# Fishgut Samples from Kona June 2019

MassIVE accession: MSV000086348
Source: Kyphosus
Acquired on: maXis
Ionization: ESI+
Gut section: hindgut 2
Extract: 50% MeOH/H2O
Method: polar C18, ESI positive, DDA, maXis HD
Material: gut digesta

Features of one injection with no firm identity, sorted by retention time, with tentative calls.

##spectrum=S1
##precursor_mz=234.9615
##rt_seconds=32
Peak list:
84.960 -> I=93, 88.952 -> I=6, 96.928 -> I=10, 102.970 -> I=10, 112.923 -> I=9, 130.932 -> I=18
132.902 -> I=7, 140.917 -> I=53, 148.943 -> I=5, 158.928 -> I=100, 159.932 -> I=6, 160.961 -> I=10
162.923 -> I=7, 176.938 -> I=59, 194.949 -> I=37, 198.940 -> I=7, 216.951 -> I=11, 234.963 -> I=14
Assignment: Likely inorganic or metal-containing ion. Confidence 0.80.

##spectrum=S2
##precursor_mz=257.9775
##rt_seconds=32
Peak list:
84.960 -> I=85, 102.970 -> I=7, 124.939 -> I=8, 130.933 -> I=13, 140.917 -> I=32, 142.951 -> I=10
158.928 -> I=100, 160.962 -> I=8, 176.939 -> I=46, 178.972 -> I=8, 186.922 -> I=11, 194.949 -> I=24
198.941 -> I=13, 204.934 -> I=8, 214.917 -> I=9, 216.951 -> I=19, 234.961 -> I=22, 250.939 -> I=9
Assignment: Likely inorganic or metal-containing ion. Confidence 0.80.

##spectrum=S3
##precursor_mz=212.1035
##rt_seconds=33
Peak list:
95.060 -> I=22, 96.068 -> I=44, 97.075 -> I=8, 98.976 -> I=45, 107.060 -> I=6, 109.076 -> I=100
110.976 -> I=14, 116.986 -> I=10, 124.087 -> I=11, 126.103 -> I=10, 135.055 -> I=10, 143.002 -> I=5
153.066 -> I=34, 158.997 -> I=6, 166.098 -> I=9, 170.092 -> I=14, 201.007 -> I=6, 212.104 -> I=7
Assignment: [M+H]+ of C9H13N3O3, probably N-Acetyl-3-methylhistidine, CC(=O)NC(Cc1cncn1C)C(=O)O. Class: Carboxylic acids and derivatives. Confidence 0.71.
Structure candidates for C9H13N3O3 [M+H]+, most likely first: N-Acetyl-3-methylhistidine, CC(=O)NC(Cc1cncn1C)C(=O)O (71%); none of these (29%)
Peak assignments: 212.104: precursor; 170.092: C7H12N3O2+ loss of C2H2O; 166.098: C8H12N3O+ loss of CH2O2; 153.066: C7H9N2O2+ (piece *C(Cc1cncn1C)C(=O)O); 135.055: C7H7N2O+ loss of C2H7NO2; 126.103: C6H12N3+ loss of C3H2O3; 124.087: C6H10N3+ loss of C3H4O3; 109.076: C6H9N2+ loss of C3H5NO3; 107.060: C6H7N2+ loss of C3H7NO3; 97.075: C5H9N2+ (piece *Cc1cncn1C); 95.060: C5H7N2+ (piece *Cc1cncn1C)

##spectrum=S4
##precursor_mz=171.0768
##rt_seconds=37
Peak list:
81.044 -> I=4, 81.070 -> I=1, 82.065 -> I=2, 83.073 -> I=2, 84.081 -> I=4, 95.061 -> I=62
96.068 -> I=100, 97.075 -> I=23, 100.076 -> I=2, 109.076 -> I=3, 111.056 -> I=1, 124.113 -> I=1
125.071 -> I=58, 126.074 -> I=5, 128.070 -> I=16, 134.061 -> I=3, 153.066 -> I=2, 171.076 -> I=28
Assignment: [M+H]+ of C7H10N2O3; best candidate, uncertain: 1-methyl-5-imidazolelactic acid, Cn1cncc1CC(O)C(=O)O. Class: Azoles. Confidence 0.62.
Structure candidates for C7H10N2O3 [M+H]+, most likely first: 1-methyl-5-imidazolelactic acid, Cn1cncc1CC(O)C(=O)O (62%); 2-hydroxy-3-(1-methylimidazol-4-yl)propanoic acid, Cn1cnc(CC(O)C(=O)O)c1 (7%); none of these (31%)
Peak assignments: 171.076: precursor; 128.070: C6H10NO2+ loss of HNCO; 125.071: C6H9N2O+ loss of CH2O2; 97.075: C5H9N2+ loss of C2H2O3; 95.061: C5H7N2+ loss of C2H4O3

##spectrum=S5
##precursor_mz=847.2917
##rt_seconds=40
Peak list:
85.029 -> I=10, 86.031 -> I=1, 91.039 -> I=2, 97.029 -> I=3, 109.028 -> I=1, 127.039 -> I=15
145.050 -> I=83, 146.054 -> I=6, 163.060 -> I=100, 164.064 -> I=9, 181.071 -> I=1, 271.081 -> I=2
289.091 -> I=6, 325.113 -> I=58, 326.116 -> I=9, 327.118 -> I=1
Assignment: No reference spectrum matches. Formula: undetermined. Small ions: 127.039 C6H7O3+, 85.029 C4H5O2+.

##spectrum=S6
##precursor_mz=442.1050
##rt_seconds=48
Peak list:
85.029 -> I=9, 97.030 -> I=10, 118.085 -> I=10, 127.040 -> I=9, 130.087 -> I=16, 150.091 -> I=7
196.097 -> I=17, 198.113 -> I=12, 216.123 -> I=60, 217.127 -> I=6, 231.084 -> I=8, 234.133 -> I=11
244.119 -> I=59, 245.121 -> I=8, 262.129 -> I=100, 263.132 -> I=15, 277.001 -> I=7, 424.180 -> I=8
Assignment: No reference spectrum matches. Formula: undetermined. Small ions: 130.087 C6H12NO2+, 127.040 C6H7O3+, 85.029 C4H5O2+.

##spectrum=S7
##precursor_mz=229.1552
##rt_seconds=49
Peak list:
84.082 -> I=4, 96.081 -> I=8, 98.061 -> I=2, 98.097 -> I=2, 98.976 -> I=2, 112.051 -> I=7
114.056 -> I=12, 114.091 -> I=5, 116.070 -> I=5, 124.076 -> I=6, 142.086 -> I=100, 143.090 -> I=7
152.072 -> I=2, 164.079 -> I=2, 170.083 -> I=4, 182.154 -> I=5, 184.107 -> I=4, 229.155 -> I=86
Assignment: [M]+ of C11H21N2O3; best candidate, uncertain: Tmap, CC(C(=O)N1CCCC1C(=O)[O-])[N+](C)(C)C. Confidence 0.68.
Structure candidates, most likely first: Tmap, CC(C(=O)N1CCCC1C(=O)[O-])[N+](C)(C)C as [M]+ (68%); C[N+](C)(C)CCC(=O)N1CCCC1C(=O)O as [M]+ (in silico) (3%); none of these (29%)
Peak assignments: 229.155: precursor; 142.086: C7H12NO2+ loss of C4H9NO; 124.076: C7H10NO+ loss of C4H11NO2; 116.070: C5H10NO2+ loss of C6H11NO; 114.091: C6H12NO+ loss of C5H9NO2; 114.056: C5H8NO2+ loss of C6H13NO; 96.081: C6H10N+ loss of C5H11NO3

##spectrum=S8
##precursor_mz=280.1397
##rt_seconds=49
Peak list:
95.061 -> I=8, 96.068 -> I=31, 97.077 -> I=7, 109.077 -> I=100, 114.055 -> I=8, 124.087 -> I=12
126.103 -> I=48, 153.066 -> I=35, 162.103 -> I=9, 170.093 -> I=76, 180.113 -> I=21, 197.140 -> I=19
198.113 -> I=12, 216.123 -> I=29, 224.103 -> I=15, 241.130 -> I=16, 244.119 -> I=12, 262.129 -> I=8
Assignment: Ion formula C11H22NO7+; adduct and structure open. A better scan would help confirm this.

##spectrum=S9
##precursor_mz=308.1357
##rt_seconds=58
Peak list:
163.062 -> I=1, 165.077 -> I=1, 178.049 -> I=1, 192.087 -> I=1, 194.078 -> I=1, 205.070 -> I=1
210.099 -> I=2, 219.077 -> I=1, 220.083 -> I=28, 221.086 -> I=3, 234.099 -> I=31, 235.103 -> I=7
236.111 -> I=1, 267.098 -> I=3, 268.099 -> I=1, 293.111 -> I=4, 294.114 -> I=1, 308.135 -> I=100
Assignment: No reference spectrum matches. Formula: undetermined.

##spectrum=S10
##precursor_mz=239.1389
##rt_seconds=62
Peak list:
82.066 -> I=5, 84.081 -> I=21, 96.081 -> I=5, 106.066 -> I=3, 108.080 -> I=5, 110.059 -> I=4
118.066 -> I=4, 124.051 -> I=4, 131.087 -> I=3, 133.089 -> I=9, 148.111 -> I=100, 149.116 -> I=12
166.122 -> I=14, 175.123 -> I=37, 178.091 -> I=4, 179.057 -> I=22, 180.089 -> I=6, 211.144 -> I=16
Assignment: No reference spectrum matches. Formula: undetermined. Losses from the precursor: CO to 211.144, CH2O2 + H2O to 175.123. Small ions: 84.081 C5H10N+. Possible markers: 84.081 (lysine or pipecolate immonium).

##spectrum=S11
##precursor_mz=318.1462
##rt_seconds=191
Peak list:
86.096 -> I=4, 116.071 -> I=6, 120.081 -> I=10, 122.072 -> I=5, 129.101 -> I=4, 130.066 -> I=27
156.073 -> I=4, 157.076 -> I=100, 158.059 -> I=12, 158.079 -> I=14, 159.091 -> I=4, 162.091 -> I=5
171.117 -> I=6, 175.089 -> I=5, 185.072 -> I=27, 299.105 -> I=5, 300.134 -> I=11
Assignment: Tentative composition C16H20N3O4+. Confidence 0.70.
Structure candidates for C16H19N3O4 [M+H]+, most likely first: Polanrazine F, CC(C)C1(O)N=C(O)C(O)(Cc2c[nH]c3ccccc23)N=C1O (10%); CC(CO)C1NC(=O)C2CC3(O)c4ccccc4NC3N2C1=O (in silico) (5%); none of these (85%)
Peak assignments: 300.134: C16H18N3O3+ loss of H2O; 185.072: C11H9N2O+ loss of C5H11NO3; 171.117: C13H15+ loss of C3H5N3O4; 159.091: C10H11N2+ loss of C6H9NO4; 158.059: C10H8NO+ loss of C6H12N2O3; 157.076: C10H9N2+ loss of C6H11NO4; 130.066: C9H8N+ loss of C7H12N2O4; 122.072: C6H8N3+ loss of C10H12O4; 120.081: C8H10N+ loss of C8H10N2O4; 116.071: C5H10NO2+; 86.096: C5H12N+

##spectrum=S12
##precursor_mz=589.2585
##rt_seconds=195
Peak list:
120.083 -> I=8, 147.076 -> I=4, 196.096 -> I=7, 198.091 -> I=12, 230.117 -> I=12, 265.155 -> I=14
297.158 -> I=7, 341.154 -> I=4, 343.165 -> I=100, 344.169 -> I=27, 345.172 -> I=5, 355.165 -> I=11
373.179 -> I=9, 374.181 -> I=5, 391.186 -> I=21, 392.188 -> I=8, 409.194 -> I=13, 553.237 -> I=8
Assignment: Tentative composition C26H41N2O13+.

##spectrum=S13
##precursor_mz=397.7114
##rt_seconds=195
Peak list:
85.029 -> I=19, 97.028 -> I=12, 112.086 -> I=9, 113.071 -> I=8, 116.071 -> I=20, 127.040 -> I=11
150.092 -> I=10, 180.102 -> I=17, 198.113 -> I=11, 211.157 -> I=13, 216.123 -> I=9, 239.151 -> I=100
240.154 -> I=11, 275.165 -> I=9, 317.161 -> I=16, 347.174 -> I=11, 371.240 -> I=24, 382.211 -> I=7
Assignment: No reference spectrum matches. Formula: undetermined. Small ions: 150.092 C9H12NO+, 116.071 C5H10NO2+, 113.071 C5H9N2O+, 85.029 C4H5O2+.

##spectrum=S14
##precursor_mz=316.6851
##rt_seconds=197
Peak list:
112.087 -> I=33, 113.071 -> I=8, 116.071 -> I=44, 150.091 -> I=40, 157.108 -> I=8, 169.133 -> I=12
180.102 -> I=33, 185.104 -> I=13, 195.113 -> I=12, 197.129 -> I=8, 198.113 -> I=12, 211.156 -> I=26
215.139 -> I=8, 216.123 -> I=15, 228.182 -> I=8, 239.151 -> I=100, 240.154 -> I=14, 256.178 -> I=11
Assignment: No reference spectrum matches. Formula: undetermined. Small ions: 116.071 C5H10NO2+, 113.071 C5H9N2O+, 112.087 C5H10N3+.

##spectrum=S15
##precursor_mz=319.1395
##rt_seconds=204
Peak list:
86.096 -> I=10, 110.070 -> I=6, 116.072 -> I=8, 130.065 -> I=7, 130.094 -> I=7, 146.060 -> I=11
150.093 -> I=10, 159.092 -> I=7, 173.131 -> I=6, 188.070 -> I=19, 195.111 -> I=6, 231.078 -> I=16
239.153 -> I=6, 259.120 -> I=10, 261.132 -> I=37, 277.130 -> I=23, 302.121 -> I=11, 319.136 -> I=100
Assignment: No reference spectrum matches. Formula: undetermined. Losses from the precursor: C2H2O to 277.130. Small ions: 159.092 C10H11N2+, 130.065 C9H8N+, 86.096 C5H12N+. Possible markers: 159.092 (tryptophan immonium), 130.065 (indole methylene), 86.096 (leucine or isoleucine immonium).

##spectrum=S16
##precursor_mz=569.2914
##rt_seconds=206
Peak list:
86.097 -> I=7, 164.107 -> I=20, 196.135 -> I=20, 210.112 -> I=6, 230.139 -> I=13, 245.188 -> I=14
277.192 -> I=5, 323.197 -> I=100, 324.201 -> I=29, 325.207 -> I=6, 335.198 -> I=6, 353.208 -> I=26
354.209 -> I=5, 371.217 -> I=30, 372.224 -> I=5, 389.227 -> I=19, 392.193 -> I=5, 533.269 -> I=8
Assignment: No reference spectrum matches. Formula: undetermined. Losses from the precursor: C6H12O6 to 389.227. Small ions: 164.107 C10H14NO+, 86.097 C5H12N+.

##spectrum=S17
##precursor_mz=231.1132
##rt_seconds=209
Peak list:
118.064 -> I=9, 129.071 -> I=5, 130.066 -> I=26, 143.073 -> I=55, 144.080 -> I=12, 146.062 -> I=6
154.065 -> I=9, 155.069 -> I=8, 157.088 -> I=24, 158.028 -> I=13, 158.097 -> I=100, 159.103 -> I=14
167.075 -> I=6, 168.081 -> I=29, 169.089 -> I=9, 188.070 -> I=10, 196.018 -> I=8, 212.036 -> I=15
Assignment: [M+H]+ of C13H14N2O2, probably Tetrahydroharman-3-carboxylic acid, CC1NC(C(=O)O)Cc2c1[nH]c1ccccc21. Class: Harmala alkaloids. Confidence 0.72.
Structure candidates for C13H14N2O2 [M+H]+, most likely first: Tetrahydroharman-3-carboxylic acid, CC1NC(C(=O)O)Cc2c1[nH]c1ccccc21 (72%); CC1c2c([nH]c3ccccc23)CNC1C(=O)O (4%); none of these (24%)
Peak assignments: 168.081: C12H10N+ loss of CH5NO2; 158.097: C11H12N+ loss of C2H3NO2; 157.088: C11H11N+•; 154.065: C11H8N+ loss of C2H7NO2; 144.080: C10H10N+ loss of C3H5NO2; 143.073: C10H9N+•; 130.066: C9H8N+ indolylmethyl (quinolinium); 129.071: C10H9+ loss of C3H6N2O2

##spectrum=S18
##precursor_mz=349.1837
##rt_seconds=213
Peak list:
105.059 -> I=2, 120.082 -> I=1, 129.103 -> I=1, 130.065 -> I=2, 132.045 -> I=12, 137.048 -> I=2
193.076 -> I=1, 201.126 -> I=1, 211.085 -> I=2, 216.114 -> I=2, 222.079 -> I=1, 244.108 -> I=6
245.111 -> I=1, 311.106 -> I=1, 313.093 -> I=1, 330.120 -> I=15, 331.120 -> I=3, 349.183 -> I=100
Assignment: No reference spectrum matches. Formula: undetermined. Small ions: 130.065 C9H8N+. Possible markers: 130.065 (indole methylene).

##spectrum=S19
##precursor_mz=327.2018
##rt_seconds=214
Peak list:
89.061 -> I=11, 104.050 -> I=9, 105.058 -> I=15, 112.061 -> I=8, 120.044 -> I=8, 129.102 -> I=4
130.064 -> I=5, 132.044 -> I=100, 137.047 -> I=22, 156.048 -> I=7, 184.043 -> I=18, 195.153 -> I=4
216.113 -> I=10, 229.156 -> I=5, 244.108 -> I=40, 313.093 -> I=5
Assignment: Tentative composition C14H31O8+. Some main peaks are unassigned, so the spectrum may be mixed.

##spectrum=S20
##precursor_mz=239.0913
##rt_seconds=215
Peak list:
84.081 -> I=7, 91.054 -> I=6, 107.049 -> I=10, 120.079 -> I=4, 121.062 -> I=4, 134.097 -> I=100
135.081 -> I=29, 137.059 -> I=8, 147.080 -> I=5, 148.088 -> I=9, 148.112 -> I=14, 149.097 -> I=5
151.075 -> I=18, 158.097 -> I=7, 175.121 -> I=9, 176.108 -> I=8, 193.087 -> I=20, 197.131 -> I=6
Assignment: Tentative composition C12H15O5+. Some main peaks are unassigned, so the spectrum may be mixed.

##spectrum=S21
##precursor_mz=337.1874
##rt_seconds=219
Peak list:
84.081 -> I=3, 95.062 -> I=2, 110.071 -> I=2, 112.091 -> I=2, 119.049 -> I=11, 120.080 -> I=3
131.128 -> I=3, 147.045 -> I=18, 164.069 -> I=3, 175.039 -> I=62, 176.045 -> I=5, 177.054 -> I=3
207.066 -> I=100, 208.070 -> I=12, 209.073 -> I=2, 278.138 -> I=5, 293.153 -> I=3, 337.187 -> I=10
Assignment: [M+H]+ of C16H24N4O4; best candidate, uncertain: Sinapoylagmatine, COc1cc(C=CC(=O)NCCCCN=C(N)N)cc(OC)c1O. Class: Cinnamic acids and derivatives. Confidence 0.65.
Structure candidates for C16H24N4O4 [M+H]+, most likely first: Sinapoylagmatine, COc1cc(C=CC(=O)NCCCCN=C(N)N)cc(OC)c1O (65%); none of these (35%)
Peak assignments: 337.187: precursor; 207.066: C11H11O4+ loss of C5H14N4; 175.039: C10H7O3+ loss of C6H18N4O; 147.045: C9H7O2+ loss of C7H18N4O2; 119.049: C8H7O+

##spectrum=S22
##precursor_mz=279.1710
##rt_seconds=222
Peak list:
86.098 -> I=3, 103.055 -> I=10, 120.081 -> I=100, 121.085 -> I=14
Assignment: [M+H]+ of C15H22N2O3; a weak lead is 2-[[(2S)-2-amino-3-phenylpropanoyl]amino]hexanoic acid, CCCCC(NC(=O)C(N)Cc1ccccc1)C(=O)O or something close to it. Confidence 0.52.
Peak assignments: 120.081: C8H10N+ loss of C7H13NO3; 103.055: C8H7+ loss of C7H16N2O3

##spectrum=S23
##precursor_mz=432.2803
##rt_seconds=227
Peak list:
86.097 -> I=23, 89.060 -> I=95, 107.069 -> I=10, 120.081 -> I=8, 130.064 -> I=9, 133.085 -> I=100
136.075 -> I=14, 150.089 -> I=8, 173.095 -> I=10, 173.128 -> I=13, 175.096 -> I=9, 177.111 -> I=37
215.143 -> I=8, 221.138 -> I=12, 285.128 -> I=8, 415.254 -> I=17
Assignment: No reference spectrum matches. Formula: undetermined. Losses from the precursor: NH3 to 415.254. Small ions: 120.081 C8H10N+, 89.060 C4H9O2+, 86.097 C5H12N+. Possible markers: 89.060 (polyethylene glycol unit), 86.097 (leucine or isoleucine immonium).

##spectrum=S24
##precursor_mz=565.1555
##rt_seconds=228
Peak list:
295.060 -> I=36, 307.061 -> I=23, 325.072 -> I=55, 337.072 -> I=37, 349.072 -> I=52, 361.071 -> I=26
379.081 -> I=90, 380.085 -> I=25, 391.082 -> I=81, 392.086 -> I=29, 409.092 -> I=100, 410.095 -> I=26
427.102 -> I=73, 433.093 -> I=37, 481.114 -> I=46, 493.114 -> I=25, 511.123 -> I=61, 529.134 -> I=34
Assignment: Ion formula C26H29O14+; adduct and structure open. Class: Flavonoids. Confidence 1.00.
Peak assignments: 529.134: C26H25O12+ loss of 2 H2O; 511.123: C26H23O11+ loss of 3 H2O; 493.114: C26H21O10+ loss of H8O4; 481.114: C25H21O10+ loss of CH8O4; 433.093: C24H17O8+ loss of C2H12O6; 427.102: C22H19O9+ loss of C4H10O5; 337.072: C19H13O6+; 325.072: C18H13O6+; 307.061: C18H11O5+; 295.060: C17H11O5+

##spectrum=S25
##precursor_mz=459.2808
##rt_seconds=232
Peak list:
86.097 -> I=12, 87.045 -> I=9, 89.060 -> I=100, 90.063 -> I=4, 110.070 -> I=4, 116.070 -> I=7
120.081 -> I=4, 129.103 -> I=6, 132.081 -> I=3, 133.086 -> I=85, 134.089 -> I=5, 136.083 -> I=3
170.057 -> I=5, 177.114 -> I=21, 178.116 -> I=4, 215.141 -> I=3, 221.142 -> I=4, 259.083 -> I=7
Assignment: Tentative composition C21H39N4O7+. A better scan would help confirm this. Confidence 0.71.
Peak assignments: 177.114: C9H13N4+; 170.057: C6H8N3O3+; 133.086: C6H13O3+; 129.103: C6H13N2O+; 116.070: C5H10NO2+; 89.060: C4H9O2+; 87.045: C4H7O2+; 86.097: C5H12N+
